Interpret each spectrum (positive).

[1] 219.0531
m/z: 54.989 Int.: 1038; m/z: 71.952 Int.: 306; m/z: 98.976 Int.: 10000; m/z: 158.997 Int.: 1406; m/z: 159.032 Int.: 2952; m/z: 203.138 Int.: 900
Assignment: Reads as metal adduct ion. Elutes at 159 s.

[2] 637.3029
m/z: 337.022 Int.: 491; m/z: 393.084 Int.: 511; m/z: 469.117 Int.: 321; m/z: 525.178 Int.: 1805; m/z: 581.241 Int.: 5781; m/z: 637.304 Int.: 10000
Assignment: Tentative composition C33H51O8P2+. Another ion of the same compound would help confirm this. Elutes at 164 s.
Peak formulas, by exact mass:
- 337.022 C11H15O8P2+
- 393.084 C15H23O8P2+
- 469.117 C21H27O8P2+ (loss of C12H24)
- 525.178 C25H35O8P2+ (loss of C8H16)
- 581.241 C29H43O8P2+ (loss of C4H8)
- 637.304 C33H51O8P2+ precursor

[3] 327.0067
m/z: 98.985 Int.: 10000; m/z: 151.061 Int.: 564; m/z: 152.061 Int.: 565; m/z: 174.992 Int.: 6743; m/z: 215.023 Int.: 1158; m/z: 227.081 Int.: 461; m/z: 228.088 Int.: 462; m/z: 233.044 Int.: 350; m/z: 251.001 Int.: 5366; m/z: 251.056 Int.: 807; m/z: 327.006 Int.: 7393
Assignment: The ion is C9H19Cl3O4P+. This scan alone may not settle the call. Elutes at 157 s.

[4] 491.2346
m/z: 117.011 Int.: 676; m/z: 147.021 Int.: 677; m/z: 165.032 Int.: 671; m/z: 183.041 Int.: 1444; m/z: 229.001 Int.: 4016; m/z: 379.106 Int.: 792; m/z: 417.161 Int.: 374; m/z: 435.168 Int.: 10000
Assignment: Tentative composition C23H41O7P2+. Likely class: Benzene and substituted derivatives. Elutes at 113 s.
Peak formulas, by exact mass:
- 147.021 C5H8O3P+
- 229.001 C5H11O6P2+
- 379.106 C15H25O7P2+ (loss of C8H16)
- 435.168 C19H33O7P2+ (loss of C4H8)

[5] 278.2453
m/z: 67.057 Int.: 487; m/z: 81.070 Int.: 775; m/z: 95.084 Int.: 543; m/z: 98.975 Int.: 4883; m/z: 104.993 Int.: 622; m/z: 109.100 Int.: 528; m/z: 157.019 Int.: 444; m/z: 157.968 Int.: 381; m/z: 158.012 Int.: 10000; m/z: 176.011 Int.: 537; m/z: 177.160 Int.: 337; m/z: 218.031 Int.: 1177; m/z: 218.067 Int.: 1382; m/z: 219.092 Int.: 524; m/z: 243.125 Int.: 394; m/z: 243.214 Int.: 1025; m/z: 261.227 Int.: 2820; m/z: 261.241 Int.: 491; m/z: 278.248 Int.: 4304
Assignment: Low-mass fragments fit 109.100 C8H13+. Elutes at 110 s.

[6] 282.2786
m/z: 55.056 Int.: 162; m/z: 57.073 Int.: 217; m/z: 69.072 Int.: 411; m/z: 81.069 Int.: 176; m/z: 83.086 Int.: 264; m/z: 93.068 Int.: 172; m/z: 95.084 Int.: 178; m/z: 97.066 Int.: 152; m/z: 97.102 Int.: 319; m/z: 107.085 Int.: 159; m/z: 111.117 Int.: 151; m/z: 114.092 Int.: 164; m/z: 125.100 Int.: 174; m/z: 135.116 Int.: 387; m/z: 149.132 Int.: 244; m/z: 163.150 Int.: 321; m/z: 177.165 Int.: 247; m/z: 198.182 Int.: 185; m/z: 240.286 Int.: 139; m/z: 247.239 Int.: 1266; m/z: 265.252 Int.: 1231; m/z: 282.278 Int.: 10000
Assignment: The ion is C18H36NO+. This scan alone may not settle the call. Elutes at 159 s.

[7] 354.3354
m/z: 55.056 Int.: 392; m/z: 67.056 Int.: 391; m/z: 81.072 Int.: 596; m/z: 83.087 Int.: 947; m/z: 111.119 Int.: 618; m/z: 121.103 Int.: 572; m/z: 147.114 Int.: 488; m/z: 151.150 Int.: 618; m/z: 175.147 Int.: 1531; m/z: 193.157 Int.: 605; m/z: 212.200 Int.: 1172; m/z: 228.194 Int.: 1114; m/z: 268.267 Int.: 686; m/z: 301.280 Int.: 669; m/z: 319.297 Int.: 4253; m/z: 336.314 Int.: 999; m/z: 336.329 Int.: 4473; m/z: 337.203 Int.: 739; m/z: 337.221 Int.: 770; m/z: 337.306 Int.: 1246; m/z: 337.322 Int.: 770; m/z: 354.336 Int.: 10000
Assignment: Tentative composition C22H44NO2+. Elutes at 158 s.

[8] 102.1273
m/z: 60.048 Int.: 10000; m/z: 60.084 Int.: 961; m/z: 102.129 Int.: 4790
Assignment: Tentative composition C6H16N+. Elutes at 156 s.

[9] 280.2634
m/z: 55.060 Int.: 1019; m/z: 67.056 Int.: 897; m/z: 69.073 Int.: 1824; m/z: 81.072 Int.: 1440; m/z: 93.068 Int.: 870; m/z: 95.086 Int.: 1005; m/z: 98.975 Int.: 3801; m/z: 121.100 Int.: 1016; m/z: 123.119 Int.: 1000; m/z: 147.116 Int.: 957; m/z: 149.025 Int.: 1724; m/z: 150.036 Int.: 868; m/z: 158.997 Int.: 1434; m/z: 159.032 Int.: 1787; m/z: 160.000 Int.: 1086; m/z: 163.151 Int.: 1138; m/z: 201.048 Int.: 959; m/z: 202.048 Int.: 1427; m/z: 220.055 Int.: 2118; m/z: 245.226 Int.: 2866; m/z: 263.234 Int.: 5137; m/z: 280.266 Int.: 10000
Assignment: Neutral losses: H2O + NH3 to 245.226. Elutes at 126 s.

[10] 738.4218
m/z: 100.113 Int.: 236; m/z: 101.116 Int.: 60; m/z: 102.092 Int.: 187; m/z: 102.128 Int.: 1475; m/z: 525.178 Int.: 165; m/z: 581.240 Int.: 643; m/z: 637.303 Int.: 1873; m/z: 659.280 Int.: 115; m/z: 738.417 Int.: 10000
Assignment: Low-mass fragments fit 102.128 C6H16N+, 102.092 C5H12NO+. Elutes at 160 s.

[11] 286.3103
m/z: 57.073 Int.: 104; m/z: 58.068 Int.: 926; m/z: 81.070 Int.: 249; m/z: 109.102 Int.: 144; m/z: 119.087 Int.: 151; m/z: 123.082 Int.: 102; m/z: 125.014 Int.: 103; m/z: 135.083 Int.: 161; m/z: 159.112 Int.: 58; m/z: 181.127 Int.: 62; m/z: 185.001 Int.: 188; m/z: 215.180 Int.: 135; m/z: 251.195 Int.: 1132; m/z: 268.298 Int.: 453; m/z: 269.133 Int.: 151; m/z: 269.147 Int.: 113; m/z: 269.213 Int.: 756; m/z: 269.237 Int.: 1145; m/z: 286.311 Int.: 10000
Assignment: Tentative composition C18H40NO+. Elutes at 164 s.

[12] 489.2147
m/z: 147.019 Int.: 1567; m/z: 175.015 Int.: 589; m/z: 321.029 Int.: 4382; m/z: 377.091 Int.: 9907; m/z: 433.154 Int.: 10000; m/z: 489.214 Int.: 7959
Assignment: Tentative composition C23H39O7P2+. Another ion of the same compound would help confirm this. Elutes at 129 s.
Peak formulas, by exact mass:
- 147.019 C5H8O3P+
- 175.015 C6H8O4P+
- 321.029 C11H15O7P2+ (loss of C12H24)
- 377.091 C15H23O7P2+ (loss of C8H16)
- 433.154 C19H31O7P2+ (loss of C4H8)
- 489.214 C23H39O7P2+ precursor

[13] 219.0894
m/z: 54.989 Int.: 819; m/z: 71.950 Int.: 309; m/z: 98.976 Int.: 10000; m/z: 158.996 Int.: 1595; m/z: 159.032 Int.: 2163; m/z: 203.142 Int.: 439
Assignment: Reads as metal adduct ion. Elutes at 141 s.

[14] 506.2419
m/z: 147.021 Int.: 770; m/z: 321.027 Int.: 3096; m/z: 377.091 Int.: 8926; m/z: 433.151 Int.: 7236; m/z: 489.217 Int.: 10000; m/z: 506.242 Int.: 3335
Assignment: Likely formula C23H38O7P2 ([M+NH4]+, ion C23H42NO7P2+). Elutes at 127 s.
Peak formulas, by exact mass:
- 147.021 C5H8O3P+
- 321.027 C11H15O7P2+ (loss of C12H27N)
- 377.091 C15H23O7P2+ (loss of C8H19N)
- 433.151 C19H31O7P2+ (loss of C4H11N)
- 489.217 C23H39O7P2+ (loss of NH3)
- 506.242 C23H42NO7P2+ precursor
Structure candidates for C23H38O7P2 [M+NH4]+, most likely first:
- 0.18 CC(C)(C)c1cc(C(C)(C)C)c(OP2OCC3(CO2)COP(=O)(O)OC3)c(C(C)(C)C)c1 (in silico)
- 0.82 not listed

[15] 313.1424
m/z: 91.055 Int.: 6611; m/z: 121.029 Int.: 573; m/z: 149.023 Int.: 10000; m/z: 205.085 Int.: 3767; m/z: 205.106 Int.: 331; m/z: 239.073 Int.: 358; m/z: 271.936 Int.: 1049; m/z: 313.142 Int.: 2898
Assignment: [M+H]+ of C19H20O4; probably Benzyl butyl phthalate, CCCCOC(=O)c1ccccc1C(=O)OCc1ccccc1 or a near isomer. Likely class: Benzene and substituted derivatives. Elutes at 157 s.
Peak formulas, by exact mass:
- 91.055 C7H7+
- 149.023 C8H5O3+ (loss of C11H16O)
- 205.085 C12H13O3+ (loss of C7H8O)
- 313.142 C19H21O4+ precursor
Structure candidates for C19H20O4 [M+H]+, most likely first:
- 0.45 Benzyl butyl phthalate, CCCCOC(=O)c1ccccc1C(=O)OCc1ccccc1
- 0.55 not listed

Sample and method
Organism: Homo sapiens
This injection: material: plasma
Data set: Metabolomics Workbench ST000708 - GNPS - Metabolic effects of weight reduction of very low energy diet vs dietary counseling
